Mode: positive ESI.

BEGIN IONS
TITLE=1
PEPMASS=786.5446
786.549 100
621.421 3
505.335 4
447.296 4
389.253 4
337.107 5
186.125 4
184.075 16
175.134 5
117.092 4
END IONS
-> Tentative composition C44H78NNaO7P+. This ion alone may not settle the call. Eluted at 573 s.

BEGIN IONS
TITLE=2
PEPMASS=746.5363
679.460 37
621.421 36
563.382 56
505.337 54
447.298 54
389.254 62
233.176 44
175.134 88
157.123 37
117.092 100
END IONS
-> Unknown. Eluted at 564 s.

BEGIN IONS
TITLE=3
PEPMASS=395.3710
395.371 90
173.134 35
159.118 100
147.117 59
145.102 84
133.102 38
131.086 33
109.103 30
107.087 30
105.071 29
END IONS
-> Tentative composition C29H47+. Class: Steroids and steroid derivatives. Eluted at 554 s.
Structure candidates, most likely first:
- Ikshusterol, CCC(CCC(C)C1CCC2C3C(O)C=C4CC(O)CCC4(C)C3CCC12C)C(C)C as [M+H-2H2O]+: 0.19
- Stigmast-4-ene-3,6-diol, CCC(CCC(C)C1CCC2C3CC(O)C4=CC(O)CCC4(C)C3CCC12C)C(C)C as [M+H-2H2O]+: 0.04
- CCC(CCC(C)C1CCC2C3C=CC4=CC=CCC4(C)C3CCC12C)C(C)C as [M+H]+: 0.04
- not listed: 0.73

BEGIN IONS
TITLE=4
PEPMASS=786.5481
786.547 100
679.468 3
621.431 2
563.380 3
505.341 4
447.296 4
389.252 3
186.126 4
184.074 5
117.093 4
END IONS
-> Tentative composition C44H78NNaO7P+. This ion alone may not settle the call. Eluted at 575 s.

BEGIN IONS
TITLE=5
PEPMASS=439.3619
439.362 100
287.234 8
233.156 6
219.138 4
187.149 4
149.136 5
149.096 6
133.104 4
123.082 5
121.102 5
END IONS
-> Main product ions: 287.234 C20H31O+, 233.156 C15H21O2+, 149.096 C10H13O+, 121.102 C9H13+. Tentative composition C30H47O2+. Eluted at 548 s.

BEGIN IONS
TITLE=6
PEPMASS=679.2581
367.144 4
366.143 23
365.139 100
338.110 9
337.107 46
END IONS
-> Tentative formulas, best first: C33H43O15+ (90% of fragment height); C40H39O10+ (90% of fragment height); C31H44NaO15+ (90% of fragment height). Eluted at 539 s.

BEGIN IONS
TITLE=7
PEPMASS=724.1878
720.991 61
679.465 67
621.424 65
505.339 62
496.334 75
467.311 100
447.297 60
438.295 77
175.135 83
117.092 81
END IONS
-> No annotation. Eluted at 568 s.

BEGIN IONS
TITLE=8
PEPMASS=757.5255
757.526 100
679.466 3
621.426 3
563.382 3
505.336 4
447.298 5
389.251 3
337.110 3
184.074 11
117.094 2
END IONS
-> Tentative composition C42H75N2NaO6P+. This ion alone may not settle the call. Eluted at 562 s.

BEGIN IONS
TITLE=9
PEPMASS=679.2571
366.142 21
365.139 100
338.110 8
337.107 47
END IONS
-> Tentative formulas, best first: C33H43O15+ (96% of fragment height); C31H44NaO15+ (96% of fragment height). Eluted at 547 s.

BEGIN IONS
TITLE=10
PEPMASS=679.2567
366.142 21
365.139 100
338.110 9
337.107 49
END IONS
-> Tentative formulas, best first: C33H43O15+ (95% of fragment height). Eluted at 549 s.

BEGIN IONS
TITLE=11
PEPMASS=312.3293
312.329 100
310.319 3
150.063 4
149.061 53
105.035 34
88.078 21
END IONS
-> The ion is C20H42NO+. A better scan would help confirm this. Eluted at 532 s.

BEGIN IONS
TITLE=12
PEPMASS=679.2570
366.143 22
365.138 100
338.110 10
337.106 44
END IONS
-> Tentative formulas, best first: C33H43O15+ (96% of fragment height). Eluted at 582 s.

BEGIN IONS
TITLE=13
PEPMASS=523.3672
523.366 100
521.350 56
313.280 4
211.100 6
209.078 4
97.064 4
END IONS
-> Tentative composition C28H52NaO7+. Eluted at 516 s.

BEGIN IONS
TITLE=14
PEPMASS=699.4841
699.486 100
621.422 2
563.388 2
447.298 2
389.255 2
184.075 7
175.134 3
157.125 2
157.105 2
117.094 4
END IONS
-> A weak lead: PC 30:4, C38H68NO8P, [M+H]+. What was isolated is the M+1 isotope of that ion. Eluted at 540 s.

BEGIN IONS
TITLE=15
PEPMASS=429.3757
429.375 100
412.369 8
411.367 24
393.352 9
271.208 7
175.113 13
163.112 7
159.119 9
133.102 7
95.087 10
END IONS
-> Mass differences fit H2O to 411.367, 2 H2O to 393.352. The ion is C29H49O2+. Class: Steroids and steroid derivatives. Eluted at 564 s.

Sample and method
Organism or sample type: Homo sapiens
Mass spectrometer: maXis
Preparation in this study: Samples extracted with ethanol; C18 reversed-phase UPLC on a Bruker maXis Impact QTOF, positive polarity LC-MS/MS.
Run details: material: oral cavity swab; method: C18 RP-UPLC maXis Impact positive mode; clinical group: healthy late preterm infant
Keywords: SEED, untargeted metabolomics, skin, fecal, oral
